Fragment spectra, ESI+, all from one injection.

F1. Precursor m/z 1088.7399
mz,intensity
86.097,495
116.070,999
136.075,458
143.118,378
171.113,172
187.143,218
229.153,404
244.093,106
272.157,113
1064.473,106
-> By mass alone: 143.118 C7H15N2O+, 116.070 C5H10NO2+, 86.097 C5H12N+. Possible markers: 86.097 (leucine or isoleucine immonium). No formula scored well. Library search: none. Retention 5.3 min.

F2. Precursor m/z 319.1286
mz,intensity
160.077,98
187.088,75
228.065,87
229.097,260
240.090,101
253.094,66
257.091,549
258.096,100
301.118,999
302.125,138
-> Neutral losses: H2O to 301.118. Likely formula C16H18N2O5 ([M+H]+, ion C16H19N2O5+). Retention 0.7 min.

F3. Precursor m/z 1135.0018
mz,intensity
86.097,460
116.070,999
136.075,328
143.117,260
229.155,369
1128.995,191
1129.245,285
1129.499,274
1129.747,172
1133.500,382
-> By mass alone: 116.070 C5H10NO2+, 86.097 C5H12N+. Possible markers: 86.097 (leucine or isoleucine immonium). No formula scored well. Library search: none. Retention 5.3 min.

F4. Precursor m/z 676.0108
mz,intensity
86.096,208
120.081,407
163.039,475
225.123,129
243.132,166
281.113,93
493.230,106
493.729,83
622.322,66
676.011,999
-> By mass alone: 120.081 C8H10N+, 86.096 C5H12N+. Possible markers: 120.081 (phenylalanine immonium), 86.096 (leucine or isoleucine immonium). No formula scored well. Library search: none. Retention 4.6 min.

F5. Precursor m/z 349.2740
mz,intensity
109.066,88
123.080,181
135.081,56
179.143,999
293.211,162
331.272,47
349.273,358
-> Neutral losses: C4H8 to 293.211. [M+H]+ of C22H36O3; a weak lead is 12,15-Epoxy-13,14-dimethyleicosa-10,12,14-trienoic acid, CCCCCc1oc(C=CCCCCCCCCC(=O)O)c(C)c1C or something close to it. Retention 8.6 min.
Structure candidates for C22H36O3 [M+H]+, most likely first: 12,15-Epoxy-13,14-dimethyleicosa-10,12,14-trienoic acid, CCCCCc1oc(C=CCCCCCCCCC(=O)O)c(C)c1C: 0.31; 10-(4-octylfuran-3-yl)dec-8-enoic acid, CCCCCCCCc1cocc1CC=CCCCCCCC(=O)O: 0.04; none of these: 0.65

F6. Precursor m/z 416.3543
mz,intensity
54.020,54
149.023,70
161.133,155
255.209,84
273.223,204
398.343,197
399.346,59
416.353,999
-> Neutral losses: H2O to 398.343. Tentative composition C27H46NO2+. A better scan would help confirm this. Retention 5.5 min.

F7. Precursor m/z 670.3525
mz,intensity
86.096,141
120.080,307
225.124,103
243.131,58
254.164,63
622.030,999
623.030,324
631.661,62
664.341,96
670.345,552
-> By mass alone: 120.080 C8H10N+, 86.096 C5H12N+. Possible markers: 120.080 (phenylalanine immonium). No formula scored well. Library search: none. Retention 4.6 min.

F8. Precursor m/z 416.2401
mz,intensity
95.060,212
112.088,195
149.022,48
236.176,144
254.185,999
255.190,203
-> Neutral losses: C6H12O6 to 236.176. Peaks explained: 254.185 C13H24N3O2+, 112.088 C5H10N3+, 95.060 C5H7N2+. Likely formula C19H33N3O7 ([M+H]+, ion C19H34N3O7+). Retention 1.5 min.

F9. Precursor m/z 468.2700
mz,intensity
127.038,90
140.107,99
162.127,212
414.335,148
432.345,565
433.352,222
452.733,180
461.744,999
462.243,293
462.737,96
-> By mass alone: 162.127 C11H16N+, 140.107 C8H14NO+. No formula scored well. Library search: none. Retention 4.2 min.

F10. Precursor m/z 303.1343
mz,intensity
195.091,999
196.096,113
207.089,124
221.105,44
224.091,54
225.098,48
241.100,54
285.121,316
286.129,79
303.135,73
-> Fragment formulas: 224.091 C11H14NO4+, 195.091 C13H11N2+. [M+H]+ of C16H18N2O4; best candidate, uncertain: Aspergillspin B, OCC(O)C(O)CC(O)c1nccc2c1[nH]c1ccccc12. Retention 2.1 min.
Structure candidates for C16H18N2O4 [M+H]+, most likely first: Aspergillspin B, OCC(O)C(O)CC(O)c1nccc2c1[nH]c1ccccc12: 0.63; none of these: 0.37

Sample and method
Source given for the study: food metagenome
MS platform: maXis
Material: food and beverage
Extract: ethanol
Method: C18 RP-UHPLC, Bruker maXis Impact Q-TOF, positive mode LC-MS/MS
Data set: Global Foodomics dataset 3500
MassIVE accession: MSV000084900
